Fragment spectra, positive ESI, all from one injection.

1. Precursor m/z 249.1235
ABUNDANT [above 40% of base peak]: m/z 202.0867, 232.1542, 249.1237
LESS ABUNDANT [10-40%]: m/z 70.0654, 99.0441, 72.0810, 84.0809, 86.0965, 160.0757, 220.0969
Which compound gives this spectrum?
Ion formula probably C13H17N2O3+. Another ion of the same compound would help confirm this. Elutes at 0.4 min.
Peaks: m/z 249.1237 C13H17N2O3+ (precursor); m/z 220.0969 C12H14NO3+ (CH3N lost); m/z 202.0867 C12H12NO2+ (CH5NO lost); m/z 160.0757 C10H10NO+ (C3H7NO2 lost); m/z 99.0441 C5H7O2+ (C8H10N2O lost); m/z 86.0965 C5H12N+ (C8H5NO3 lost); m/z 84.0809 C5H10N+ (C8H7NO3 lost); m/z 72.0810 C4H10N+ (C9H7NO3 lost); m/z 70.0654 C4H8N+ (C9H9NO3 lost)

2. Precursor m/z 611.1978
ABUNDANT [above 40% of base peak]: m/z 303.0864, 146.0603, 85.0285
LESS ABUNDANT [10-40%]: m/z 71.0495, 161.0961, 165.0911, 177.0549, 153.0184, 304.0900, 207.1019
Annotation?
[M+H]+ of C28H34O15; probably Neohesperidin, COc1ccc(C2CC(=O)c3c(O)cc(OC4OC(CO)C(O)C(O)C4OC4OC(C)C(O)C(O)C4O)cc3O2)cc1O or a near isomer. Likely class: Flavonoids. Elutes at 3.0 min.
Peaks: m/z 303.0864 C16H15O6+; m/z 207.1019 C12H15O3+; m/z 177.0549 C10H9O3+; m/z 165.0911 C10H13O2+; m/z 161.0961 C11H13O+; m/z 153.0184 C7H5O4+; m/z 85.0285 C4H5O2+; m/z 71.0495 C4H7O+
Chance of each structure for C28H34O15 [M+H]+: 0.24 Hesperidin, COc1ccc(C2CC(=O)c3c(O)cc(OC4OC(COC5OC(C)C(O)C(O)C5O)C(O)C(O)C4O)cc3O2)cc1O; 0.09 Neohesperidin, COc1ccc(C2CC(=O)c3c(O)cc(OC4OC(CO)C(O)C(O)C4OC4OC(C)C(O)C(O)C4O)cc3O2)cc1O; 0.09 Clematin, COc1cc(C2CC(=O)c3c(O)cc(OC4OC(COC5OC(C)C(O)C(O)C5O)C(O)C(O)C4O)cc3O2)ccc1O; 0.06 COc1ccc(C=CC(=O)c2c(O)cc(OC3OC(CO)C(O)C(O)C3OC3OC(C)C(O)C(O)C3O)cc2O)cc1O; 0.05 COc1ccc(C2CC(=O)c3c(O)cc(O)cc3O2)cc1OC1OC(COC2OC(C)C(O)C(O)C2O)C(O)C(O)C1O; 0.47 something else

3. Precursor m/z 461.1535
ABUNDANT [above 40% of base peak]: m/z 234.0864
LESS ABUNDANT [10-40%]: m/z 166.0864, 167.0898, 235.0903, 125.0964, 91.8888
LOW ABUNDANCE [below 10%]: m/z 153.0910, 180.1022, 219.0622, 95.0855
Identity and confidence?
By mass alone: 166.0864 C9H12NO2+, 125.0964 C8H13O+, 95.0855 C7H11+. Ranked ion formulas (unconfirmed): C20H26N2NaO9+ 0.25. Elutes at 3.0 min.

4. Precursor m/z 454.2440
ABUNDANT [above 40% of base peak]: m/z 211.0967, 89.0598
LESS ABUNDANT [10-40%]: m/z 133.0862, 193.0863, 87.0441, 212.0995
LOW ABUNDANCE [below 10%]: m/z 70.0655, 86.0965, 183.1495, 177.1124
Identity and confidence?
Ion formula probably C23H36NO8+. Elutes at 3.1 min.
Peaks: m/z 211.0967 C11H15O4+; m/z 193.0863 C11H13O3+; m/z 177.1124 C8H17O4+; m/z 133.0862 C6H13O3+; m/z 89.0598 C4H9O2+; m/z 87.0441 C4H7O2+; m/z 86.0965 C5H12N+; m/z 70.0655 C4H8N+

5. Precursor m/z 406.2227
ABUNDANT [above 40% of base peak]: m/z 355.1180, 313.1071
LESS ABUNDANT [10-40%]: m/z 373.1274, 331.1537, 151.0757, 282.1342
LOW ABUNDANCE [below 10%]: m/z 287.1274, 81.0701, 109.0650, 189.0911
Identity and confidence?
By mass alone: 151.0757 C9H11O2+, 109.0650 C7H9O+, 81.0701 C6H9+. Elutes at 3.3 min.

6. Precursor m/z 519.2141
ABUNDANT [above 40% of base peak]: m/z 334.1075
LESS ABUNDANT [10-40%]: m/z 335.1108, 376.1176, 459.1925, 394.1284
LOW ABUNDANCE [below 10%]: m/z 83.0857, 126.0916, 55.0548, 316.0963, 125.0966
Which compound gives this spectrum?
Precursor loses C2H4O2 to 459.1925. By mass alone: 126.0916 C7H12NO+, 83.0857 C6H11+. Elutes at 3.9 min.

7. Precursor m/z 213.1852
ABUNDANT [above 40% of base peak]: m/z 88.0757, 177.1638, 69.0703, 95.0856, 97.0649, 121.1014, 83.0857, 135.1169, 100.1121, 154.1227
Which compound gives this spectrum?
C13H25O2+; most likely C13H24O2 as [M+H]+. No structure assigned. Elutes at 6.0 min.
Peaks: m/z 177.1638 C13H21+ (2 H2O lost); m/z 135.1169 C10H15+ (C3H10O2 lost); m/z 97.0649 C6H9O+ (C7H16O lost); m/z 95.0856 C7H11+ (C6H14O2 lost); m/z 83.0857 C6H11+ (C7H14O2 lost); m/z 69.0703 C5H9+ (C8H16O2 lost)
